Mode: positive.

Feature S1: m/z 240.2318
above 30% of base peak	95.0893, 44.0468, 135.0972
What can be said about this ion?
Composition C15H30NO+; not identified further. May be an in-source fragment. Much of the strong signal is not assigned to this ion. Eluted at 168 s.

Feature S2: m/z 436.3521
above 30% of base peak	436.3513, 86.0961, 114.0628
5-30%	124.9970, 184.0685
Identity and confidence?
Tentative composition C23H51NO4P+. A better scan would help confirm this. Eluted at 168 s.

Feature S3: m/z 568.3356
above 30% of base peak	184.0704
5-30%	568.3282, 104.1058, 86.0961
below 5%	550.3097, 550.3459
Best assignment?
Composition C30H51NO7P+; not identified further. A better scan would help confirm this. Eluted at 168 s.

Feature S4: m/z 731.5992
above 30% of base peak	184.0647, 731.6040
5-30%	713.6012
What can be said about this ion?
Tentatively the lipid SM 36:2;O2 (C41H81N2O6P, [M+H]+). What was isolated is the M+2 isotope of that ion. Eluted at 169 s.

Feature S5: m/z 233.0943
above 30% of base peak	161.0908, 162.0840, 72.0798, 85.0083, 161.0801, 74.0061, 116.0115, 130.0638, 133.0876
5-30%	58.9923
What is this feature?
C9H17N2O3S+; most likely C9H16N2O3S as [M+H]+. No structure assigned. Likely class: Carboxylic acids and derivatives. A better scan would help confirm this. Eluted at 169 s.
Peak assignments: 72.0798: C4H10N+; 74.0061: C2H4NS+; 130.0638: C9H8N+; 161.0908: C6H13N2O3+ (C3H4S lost)
Structure candidates for C9H16N2O3S [M+H]+, most likely first: 0.09 CCCC1NC(C(=O)NCC(=O)O)CS1 (in silico); 0.03 CC(C)C1NC(C(=O)NCC(=O)O)CS1 (in silico); 0.88 none of these

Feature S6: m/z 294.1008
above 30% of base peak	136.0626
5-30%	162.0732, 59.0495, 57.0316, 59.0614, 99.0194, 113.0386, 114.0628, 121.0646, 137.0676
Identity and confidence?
Low-mass fragments fit 113.0386 C9H5+, 59.0614 C2H7N2+, 59.0495 C3H7O+. Eluted at 169 s.

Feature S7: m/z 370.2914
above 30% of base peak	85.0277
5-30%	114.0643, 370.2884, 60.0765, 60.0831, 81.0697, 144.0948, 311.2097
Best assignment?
Tentative composition C21H40NO4+. Eluted at 170 s.
Peak assignments: 81.0697: C6H9+; 85.0277: C4H5O2+

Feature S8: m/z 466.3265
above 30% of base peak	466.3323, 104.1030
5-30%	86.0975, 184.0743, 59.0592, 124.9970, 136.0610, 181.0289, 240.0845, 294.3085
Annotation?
Tentative composition C23H49NO6P+. Eluted at 170 s.

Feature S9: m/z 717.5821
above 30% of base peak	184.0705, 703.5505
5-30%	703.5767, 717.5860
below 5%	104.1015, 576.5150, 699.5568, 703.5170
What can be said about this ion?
Composition C40H82N2O6P+; not identified further. A better scan would help confirm this. Eluted at 170 s.

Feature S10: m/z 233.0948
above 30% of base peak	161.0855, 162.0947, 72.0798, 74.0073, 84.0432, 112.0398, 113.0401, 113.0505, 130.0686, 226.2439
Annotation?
C9H17N2O3S+; most likely C9H16N2O3S as [M+H]+. No structure assigned. A better scan would help confirm this. Eluted at 170 s.
Peak assignments: 72.0798: C4H10N+; 84.0432: C4H6NO+; 112.0398: C5H6NO2+; 130.0686: C6H12NS+; 162.0947: C7H16NOS+ (C2HNO2 lost)
Structure candidates for C9H16N2O3S [M+H]+, most likely first: 0.09 CCCC1NC(C(=O)NCC(=O)O)CS1 (in silico); 0.03 CC(C)C1NC(C(=O)NCC(=O)O)CS1 (in silico); 0.88 none of these

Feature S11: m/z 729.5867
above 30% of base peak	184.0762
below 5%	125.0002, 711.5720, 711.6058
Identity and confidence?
Probably SM 36:2;O2, C41H81N2O6P, as [M+H]+. Eluted at 170 s.
Peak assignments: 184.0762: C12H10NO+

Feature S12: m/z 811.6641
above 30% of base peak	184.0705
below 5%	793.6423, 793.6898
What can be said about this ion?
Tentative composition C47H92N2O6P+. A better scan would help confirm this. Eluted at 171 s.

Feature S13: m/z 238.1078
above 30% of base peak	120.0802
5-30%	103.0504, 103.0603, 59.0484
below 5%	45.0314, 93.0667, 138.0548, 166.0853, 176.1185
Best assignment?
Likely N-lactoyl-phenylalanine, CC(O)C(=O)NC(Cc1ccccc1)C(=O)O (C12H15NO4, [M+H]+). Likely class: Carboxylic acids and derivatives. Eluted at 171 s.
Peak assignments: 59.0484: C3H7O+; 120.0802: C8H10N+ phenylalanine immonium
Structure candidates for C12H15NO4 [M+H]+, most likely first: 0.90 N-lactoyl-phenylalanine, CC(O)C(=O)NC(Cc1ccccc1)C(=O)O; 0.10 none of these

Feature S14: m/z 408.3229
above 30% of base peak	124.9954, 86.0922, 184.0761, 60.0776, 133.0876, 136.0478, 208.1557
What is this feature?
Composition C21H47NO4P+; not identified further. A better scan would help confirm this. Eluted at 171 s.

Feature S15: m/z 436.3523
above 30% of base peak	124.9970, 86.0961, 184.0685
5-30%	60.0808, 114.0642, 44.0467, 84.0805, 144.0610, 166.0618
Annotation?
Tentative composition C23H51NO4P+. Eluted at 171 s.

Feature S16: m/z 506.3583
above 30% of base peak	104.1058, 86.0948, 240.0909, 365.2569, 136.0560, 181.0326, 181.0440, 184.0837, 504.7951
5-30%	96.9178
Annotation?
Low-mass fragments fit 104.1058 C5H14NO+, 86.0948 C5H12N+. Often a marker: 104.1058 (choline), 86.0948 (leucine or isoleucine immonium); isomers are possible. Eluted at 171 s.

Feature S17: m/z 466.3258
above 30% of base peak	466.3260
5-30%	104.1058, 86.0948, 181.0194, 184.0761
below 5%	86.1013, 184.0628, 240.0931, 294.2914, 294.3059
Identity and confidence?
Tentatively the lipid LPC O-15:1 (C23H48NO6P, [M+H]+). Eluted at 172 s.
Peak assignments: 86.0948: C5H12N+; 104.1058: C5H14NO+; 466.3260: C23H49NO6P+ (precursor)

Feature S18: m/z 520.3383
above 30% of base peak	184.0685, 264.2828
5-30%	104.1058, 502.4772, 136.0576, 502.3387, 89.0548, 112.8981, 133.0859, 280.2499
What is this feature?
Composition C26H51NO7P+; not identified further. Much of the strong signal is not assigned to this ion. Eluted at 172 s.

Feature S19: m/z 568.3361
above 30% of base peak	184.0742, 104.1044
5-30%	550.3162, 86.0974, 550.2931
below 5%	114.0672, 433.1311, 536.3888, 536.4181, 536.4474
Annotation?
Probably LPC 22:6, C30H50NO7P, as [M+H]+. A better scan would help confirm this. Eluted at 172 s.
Peak assignments: 86.0974: C5H12N+

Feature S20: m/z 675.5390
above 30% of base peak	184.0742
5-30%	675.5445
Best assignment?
Tentative composition C37H76N2O6P+. A better scan would help confirm this. Eluted at 172 s.

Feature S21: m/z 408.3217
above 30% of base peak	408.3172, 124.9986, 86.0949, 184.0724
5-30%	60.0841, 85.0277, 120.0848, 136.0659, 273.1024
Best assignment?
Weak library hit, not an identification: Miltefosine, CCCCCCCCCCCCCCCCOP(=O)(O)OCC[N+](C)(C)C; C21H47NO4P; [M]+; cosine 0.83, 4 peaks. Formula candidates: C21H47NO4P+ (score 0.10, explains 70%). Low-mass fragments fit 86.0949 C5H12N+. Eluted at 172 s.

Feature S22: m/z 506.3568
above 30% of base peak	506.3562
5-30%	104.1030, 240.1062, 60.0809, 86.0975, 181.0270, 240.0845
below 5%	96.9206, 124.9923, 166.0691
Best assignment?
Tentative composition C26H53NO6P+. Eluted at 173 s.

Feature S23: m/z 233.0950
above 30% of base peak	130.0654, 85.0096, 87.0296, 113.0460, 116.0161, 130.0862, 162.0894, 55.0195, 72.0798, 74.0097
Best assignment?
C9H17N2O3S+; most likely C9H16N2O3S as [M+H]+. No structure assigned. Eluted at 173 s.
Peak assignments: 72.0798: C4H10N+; 85.0096: C4H5S+; 116.0161: C4H6NOS+; 130.0654: C9H8N+; 130.0862: C6H12NO2+
Structure candidates for C9H16N2O3S [M+H]+, most likely first: 0.11 CCCC1NC(C(=O)NCC(=O)O)CS1 (in silico); 0.04 CC(C)C1NC(C(=O)NCC(=O)O)CS1 (in silico); 0.85 none of these

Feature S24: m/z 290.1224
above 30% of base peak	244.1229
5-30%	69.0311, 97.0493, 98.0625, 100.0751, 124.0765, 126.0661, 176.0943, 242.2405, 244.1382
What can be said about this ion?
Tentative composition C12H20NO7+. A better scan would help confirm this. Much of the strong signal is not assigned to this ion. Eluted at 173 s.

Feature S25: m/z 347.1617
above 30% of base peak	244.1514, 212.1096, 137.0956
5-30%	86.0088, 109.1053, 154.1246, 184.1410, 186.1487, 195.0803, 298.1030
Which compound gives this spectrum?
Unknown. Eluted at 173 s.

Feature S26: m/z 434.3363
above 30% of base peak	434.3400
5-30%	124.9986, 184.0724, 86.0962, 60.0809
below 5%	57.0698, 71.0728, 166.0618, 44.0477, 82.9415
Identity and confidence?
C23H49NO4P+; most likely C23H48NO4P as [M+H]+. No structure assigned. Eluted at 173 s.
Peak assignments: 57.0698: C4H9+; 60.0809: C3H10N+; 86.0962: C5H12N+; 124.9986: C2H6O4P+; 166.0618: C5H13NO3P+; 184.0724: C5H15NO4P+; 434.3400: C23H49NO4P+ (precursor)
Structure candidates for C23H48NO4P [M+H]+, most likely first: 0.30 oleylphosphocholine, CCCCCCCCC=CCCCCCCCCOP(=O)([O-])OCC[N+](C)(C)C; 0.70 none of these

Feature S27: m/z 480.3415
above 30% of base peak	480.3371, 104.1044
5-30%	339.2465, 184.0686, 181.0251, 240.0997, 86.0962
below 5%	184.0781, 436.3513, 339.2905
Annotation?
Precursor loses CO2 to 436.3513. Low-mass fragments fit 86.0962 C5H12N+. Often a marker: 86.0962 (leucine or isoleucine immonium); isomers are possible. Eluted at 173 s.

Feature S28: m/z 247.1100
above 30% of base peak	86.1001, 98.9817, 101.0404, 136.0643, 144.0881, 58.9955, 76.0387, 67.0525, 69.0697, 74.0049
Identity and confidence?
Tentative composition C10H19N2O3S+. This spectrum alone may not be enough to confirm it. Eluted at 174 s.
Peak assignments: 58.9955: C2H3S+; 69.0697: C5H9+; 74.0049: C2H4NS+; 76.0387: C2H6NO2+; 101.0404: C5H9S+
Structure candidates for C10H18N2O3S [M+H]+, most likely first: 0.38 Methionylproline, CSCCC(N)C(=O)N1CCCC1C(=O)O; 0.62 none of these

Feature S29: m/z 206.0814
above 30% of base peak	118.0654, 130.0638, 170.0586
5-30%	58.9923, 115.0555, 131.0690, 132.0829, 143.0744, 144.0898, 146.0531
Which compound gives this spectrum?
Likely Indolelactic acid, O=C(O)C(O)Cc1c[nH]c2ccccc12 (C11H11NO3, [M+H]+). A better scan would help confirm this. Eluted at 174 s.
Peak assignments: 118.0654: C8H8N+ (piece *c1c[nH]c2ccccc12); 130.0638: C9H8N+ indolylmethyl (quinolinium); 170.0586: C11H8NO+ (2 H2O lost)
Structure candidates for C11H11NO3 [M+H]+, most likely first: 0.83 Indolelactic acid, O=C(O)C(O)Cc1c[nH]c2ccccc12; 0.17 none of these

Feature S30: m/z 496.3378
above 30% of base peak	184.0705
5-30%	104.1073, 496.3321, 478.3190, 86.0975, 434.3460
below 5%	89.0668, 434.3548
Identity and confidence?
Composition C24H51NO7P+; not identified further. May be an in-source fragment. Eluted at 174 s.

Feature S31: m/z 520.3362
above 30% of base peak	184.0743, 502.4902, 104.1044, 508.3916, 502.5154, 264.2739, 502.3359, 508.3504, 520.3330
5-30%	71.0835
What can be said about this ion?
Tentatively the lipid LPC 18:2 (C26H50NO7P, [M+H]+). Much of the strong signal is not assigned to this ion. The spectrum may be mixed. Eluted at 174 s.

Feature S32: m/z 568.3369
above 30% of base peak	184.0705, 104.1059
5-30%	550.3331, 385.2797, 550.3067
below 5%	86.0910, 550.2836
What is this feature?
Composition C30H51NO7P+; not identified further. A better scan would help confirm this. Eluted at 175 s.

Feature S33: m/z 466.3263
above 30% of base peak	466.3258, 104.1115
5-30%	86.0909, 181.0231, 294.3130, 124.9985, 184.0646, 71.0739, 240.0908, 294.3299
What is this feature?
Composition C23H49NO6P+; not identified further. A better scan would help confirm this. Eluted at 175 s.

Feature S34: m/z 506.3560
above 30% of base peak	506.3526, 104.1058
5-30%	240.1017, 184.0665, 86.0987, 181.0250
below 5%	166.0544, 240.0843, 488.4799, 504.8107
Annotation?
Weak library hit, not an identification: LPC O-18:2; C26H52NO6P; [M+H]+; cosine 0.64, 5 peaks. Low-mass fragments fit 104.1058 C5H14NO+. Often a marker: 104.1058 (choline); isomers are possible. Eluted at 175 s.

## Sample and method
Source: Homo sapiens
Instrument: ABI Sciex 6600 TripleTOF
Sample: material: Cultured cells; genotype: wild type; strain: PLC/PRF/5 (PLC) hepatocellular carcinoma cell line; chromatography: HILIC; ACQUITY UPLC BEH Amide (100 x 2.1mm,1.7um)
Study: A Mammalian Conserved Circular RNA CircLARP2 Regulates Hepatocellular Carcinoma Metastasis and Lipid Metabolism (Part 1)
